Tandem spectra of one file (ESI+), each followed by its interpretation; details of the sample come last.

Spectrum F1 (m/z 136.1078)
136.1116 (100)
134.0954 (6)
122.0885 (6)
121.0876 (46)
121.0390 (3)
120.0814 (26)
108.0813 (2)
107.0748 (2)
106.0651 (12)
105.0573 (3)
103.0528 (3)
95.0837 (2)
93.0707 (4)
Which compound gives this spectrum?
No formula scored well. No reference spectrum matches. RT 24 s.

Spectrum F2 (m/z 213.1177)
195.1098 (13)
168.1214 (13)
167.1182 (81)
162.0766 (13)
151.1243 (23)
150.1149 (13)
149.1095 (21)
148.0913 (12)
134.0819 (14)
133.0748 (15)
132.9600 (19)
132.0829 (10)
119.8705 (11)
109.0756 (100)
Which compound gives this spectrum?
Neutral losses: H2O to 195.1098. Fragments with one fitting formula: 151.1243 C9H15N2+. No formula scored well. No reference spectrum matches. RT 30 s.

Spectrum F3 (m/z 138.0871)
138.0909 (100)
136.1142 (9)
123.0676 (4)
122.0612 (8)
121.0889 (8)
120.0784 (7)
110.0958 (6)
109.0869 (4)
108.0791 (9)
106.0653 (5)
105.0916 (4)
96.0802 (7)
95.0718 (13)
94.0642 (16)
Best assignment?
No formula scored well. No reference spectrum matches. RT 31 s.

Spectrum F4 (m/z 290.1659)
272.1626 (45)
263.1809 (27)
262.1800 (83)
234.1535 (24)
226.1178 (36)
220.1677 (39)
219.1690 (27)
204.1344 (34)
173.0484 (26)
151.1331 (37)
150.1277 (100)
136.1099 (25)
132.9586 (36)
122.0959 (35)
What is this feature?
No formula scored well. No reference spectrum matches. RT 48 s.

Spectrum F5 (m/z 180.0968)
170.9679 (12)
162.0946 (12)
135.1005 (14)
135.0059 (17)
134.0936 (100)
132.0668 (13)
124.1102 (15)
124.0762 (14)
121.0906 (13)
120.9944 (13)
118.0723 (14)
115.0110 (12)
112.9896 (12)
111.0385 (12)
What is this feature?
Neutral losses: CH2O2 to 134.0936. Fragments with one fitting formula: 135.1005 C6H15O3+. Ranked ion formulas (unconfirmed): C5H14N3O4+ (32% of fragment height). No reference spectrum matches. RT 64 s.

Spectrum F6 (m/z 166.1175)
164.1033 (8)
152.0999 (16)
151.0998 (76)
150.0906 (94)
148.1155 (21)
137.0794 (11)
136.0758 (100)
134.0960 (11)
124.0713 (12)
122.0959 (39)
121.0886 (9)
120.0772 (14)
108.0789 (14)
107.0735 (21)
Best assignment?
Neutral losses: C3H6 to 124.0713, C2H6O to 120.0772. No formula scored well. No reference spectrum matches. RT 74 s.

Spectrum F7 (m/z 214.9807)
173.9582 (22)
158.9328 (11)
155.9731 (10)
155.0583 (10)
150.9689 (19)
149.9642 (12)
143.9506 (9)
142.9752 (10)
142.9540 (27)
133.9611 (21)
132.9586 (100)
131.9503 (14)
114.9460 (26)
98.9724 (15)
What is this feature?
Likely inorganic or metal-containing ion. RT 85 s.

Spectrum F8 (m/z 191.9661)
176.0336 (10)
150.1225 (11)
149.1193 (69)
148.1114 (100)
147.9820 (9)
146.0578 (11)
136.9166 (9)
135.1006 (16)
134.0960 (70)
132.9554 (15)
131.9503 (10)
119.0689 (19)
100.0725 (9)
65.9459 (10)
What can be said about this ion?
No formula scored well. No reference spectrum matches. RT 136 s.

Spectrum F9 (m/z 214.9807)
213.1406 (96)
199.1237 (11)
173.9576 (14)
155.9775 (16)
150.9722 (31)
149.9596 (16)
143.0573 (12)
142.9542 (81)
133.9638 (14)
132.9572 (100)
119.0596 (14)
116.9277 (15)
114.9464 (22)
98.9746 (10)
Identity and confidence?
Likely inorganic or metal-containing ion. This scan alone may not settle the call. RT 151 s.

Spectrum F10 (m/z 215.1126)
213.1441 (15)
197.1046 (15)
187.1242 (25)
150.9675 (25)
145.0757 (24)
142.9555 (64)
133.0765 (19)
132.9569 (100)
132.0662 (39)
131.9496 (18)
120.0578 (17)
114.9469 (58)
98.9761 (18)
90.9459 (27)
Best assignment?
Neutral losses: H2O to 197.1046. No formula scored well. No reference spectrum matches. RT 159 s.

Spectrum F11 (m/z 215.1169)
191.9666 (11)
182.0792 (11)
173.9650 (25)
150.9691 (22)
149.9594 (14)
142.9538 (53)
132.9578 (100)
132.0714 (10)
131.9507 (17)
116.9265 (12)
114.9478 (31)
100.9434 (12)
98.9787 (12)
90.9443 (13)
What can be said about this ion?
Tentative composition C13H15N2O+. This ion alone may not settle the call. Some main peaks are unassigned, so the spectrum may be mixed. RT 162 s.

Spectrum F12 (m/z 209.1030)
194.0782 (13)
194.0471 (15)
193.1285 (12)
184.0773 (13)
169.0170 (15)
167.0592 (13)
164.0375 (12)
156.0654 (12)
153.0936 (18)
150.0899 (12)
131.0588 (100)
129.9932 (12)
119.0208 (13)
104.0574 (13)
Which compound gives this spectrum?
No formula scored well. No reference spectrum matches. RT 193 s.

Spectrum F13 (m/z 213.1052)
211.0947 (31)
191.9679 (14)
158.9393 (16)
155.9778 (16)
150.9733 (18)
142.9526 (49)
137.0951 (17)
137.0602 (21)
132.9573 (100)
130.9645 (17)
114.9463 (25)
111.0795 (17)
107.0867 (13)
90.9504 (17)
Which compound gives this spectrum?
Fragments with one fitting formula: 107.0867 C8H11+. No formula scored well. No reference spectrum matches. RT 197 s.

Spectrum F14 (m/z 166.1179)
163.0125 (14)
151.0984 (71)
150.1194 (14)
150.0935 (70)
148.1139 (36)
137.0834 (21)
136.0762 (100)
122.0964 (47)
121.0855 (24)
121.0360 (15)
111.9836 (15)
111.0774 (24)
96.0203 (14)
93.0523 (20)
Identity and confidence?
Fragments with one fitting formula: 121.0855 C5H13O3+. No formula scored well. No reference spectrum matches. RT 217 s.

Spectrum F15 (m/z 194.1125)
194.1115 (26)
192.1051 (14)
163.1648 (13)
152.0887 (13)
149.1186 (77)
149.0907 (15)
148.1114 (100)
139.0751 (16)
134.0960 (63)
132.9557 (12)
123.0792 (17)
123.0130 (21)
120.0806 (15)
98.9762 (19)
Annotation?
Neutral losses: CH3NO to 149.0907. Fragments with one fitting formula: 149.0907 C5H13N2O3+. No formula scored well. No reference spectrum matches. RT 231 s.

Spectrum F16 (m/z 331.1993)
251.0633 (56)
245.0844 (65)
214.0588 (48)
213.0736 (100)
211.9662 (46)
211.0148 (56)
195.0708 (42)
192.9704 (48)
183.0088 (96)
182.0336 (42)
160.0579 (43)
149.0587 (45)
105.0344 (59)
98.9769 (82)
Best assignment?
Tentative composition C19H27N2O3+. The call may need more than this one scan. RT 239 s.

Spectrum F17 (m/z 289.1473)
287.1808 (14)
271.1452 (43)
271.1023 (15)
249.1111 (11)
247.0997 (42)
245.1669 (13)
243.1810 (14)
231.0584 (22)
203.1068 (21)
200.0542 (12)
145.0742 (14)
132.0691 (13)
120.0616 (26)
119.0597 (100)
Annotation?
Neutral losses: C3H6 to 247.0997. No formula scored well. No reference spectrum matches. RT 248 s.

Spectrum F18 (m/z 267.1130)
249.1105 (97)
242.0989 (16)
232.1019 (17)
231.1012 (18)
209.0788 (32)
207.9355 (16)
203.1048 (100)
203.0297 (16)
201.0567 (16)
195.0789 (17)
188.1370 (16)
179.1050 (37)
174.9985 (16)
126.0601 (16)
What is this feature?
No formula scored well. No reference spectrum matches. RT 248 s.

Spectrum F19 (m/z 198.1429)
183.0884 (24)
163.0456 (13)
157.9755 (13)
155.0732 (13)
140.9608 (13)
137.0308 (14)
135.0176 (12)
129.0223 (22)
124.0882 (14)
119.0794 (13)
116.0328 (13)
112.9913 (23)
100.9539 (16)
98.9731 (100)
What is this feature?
No formula scored well. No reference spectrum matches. RT 254 s.

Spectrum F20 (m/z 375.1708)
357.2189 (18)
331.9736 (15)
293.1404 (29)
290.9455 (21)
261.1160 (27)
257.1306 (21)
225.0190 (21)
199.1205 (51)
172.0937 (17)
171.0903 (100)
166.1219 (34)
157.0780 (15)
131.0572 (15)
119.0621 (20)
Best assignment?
Ranked ion formulas (unconfirmed): C20H27N2O3S+ (66% of fragment height). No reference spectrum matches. RT 258 s.

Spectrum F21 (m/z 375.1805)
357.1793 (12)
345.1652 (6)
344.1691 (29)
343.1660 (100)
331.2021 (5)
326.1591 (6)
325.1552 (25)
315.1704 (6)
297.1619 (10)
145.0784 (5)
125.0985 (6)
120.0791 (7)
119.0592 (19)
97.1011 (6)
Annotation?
Fragments with one fitting formula: 97.1011 C7H13+. Ranked ion formulas (unconfirmed): C20H28N2O3P+ (76% of fragment height). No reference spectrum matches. RT 268 s.

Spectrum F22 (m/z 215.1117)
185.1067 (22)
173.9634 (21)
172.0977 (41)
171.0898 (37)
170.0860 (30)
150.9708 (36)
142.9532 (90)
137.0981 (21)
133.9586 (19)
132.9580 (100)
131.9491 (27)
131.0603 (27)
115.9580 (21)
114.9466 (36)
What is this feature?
No formula scored well. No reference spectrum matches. RT 276 s.

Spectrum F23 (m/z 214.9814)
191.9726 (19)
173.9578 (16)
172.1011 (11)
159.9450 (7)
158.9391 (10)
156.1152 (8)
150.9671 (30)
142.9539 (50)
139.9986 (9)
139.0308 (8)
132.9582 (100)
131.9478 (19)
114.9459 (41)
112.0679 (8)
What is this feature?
Likely inorganic or metal-containing ion. RT 305 s.

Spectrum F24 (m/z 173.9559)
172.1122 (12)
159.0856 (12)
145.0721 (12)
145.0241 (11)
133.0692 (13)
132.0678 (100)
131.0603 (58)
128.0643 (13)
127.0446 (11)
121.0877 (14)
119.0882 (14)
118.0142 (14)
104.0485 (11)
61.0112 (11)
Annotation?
No formula scored well. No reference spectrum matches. RT 335 s.

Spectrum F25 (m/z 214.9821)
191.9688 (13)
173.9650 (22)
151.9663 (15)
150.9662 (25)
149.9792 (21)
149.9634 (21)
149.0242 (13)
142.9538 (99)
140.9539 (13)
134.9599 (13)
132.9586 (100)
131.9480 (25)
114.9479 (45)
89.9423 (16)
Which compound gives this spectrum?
Neutral losses: CH2O2 + H2O to 150.9662. No formula scored well. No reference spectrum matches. RT 398 s.

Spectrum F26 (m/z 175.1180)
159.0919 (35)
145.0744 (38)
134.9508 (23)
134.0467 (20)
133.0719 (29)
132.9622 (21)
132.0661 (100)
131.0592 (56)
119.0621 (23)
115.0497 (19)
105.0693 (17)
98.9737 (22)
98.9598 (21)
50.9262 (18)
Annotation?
No formula scored well. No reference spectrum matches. RT 495 s.

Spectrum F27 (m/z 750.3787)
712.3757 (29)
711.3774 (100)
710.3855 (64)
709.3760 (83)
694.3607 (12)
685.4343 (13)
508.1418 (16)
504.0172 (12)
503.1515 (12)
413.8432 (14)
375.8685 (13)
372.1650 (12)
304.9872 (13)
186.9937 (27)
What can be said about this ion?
Ranked ion formulas (unconfirmed): C42H56NO11+ (61% of fragment height). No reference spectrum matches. RT 566 s.

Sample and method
MS platform: impact
This injection: material: sea spray aerosol; extract: aerosol headspace collection; method: injection 10 uL
Study: CAICE CARB C18 Aerosol Headspace Samples Maxis Impact LCMS Runs
